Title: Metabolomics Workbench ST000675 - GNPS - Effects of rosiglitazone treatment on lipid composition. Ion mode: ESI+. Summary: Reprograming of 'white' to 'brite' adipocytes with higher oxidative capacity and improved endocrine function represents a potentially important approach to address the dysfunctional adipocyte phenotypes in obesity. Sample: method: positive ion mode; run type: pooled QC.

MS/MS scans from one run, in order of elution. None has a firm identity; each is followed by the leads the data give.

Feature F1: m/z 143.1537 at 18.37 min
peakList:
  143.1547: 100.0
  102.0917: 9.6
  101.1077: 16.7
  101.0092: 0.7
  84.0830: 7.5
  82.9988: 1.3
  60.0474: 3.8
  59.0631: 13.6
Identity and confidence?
Best ion formula, uncertain: C8H19N2+. This spectrum alone may not be enough to confirm it.

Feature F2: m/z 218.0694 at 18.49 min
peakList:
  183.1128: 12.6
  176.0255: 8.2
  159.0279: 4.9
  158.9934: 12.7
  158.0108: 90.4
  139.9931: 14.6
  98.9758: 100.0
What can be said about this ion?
Likely calcium adduct ion: CaC7H16NO4+. (p = 0.62)

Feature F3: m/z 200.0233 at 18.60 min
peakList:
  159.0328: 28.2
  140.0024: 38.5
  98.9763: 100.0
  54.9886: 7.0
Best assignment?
Likely calcium adduct ion: CaC6H10NO4+. (p = 0.80)

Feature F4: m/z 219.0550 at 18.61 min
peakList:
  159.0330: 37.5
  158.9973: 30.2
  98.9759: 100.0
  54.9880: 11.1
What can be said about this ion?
Reads as metal adduct ion. (p = 0.60)

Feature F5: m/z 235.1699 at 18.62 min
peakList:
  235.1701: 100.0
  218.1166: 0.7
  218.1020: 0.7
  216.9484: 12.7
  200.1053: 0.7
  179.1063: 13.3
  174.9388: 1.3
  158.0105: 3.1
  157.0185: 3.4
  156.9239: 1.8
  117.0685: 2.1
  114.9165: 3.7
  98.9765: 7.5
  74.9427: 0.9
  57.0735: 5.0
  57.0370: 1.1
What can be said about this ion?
Best ion formula, uncertain: C15H23O2+. This scan alone may not settle the call.

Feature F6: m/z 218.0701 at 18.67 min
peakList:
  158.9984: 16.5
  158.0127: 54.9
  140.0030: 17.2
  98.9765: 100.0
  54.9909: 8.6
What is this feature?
Likely calcium adduct ion: CaC7H16NO4+. (p = 0.62)
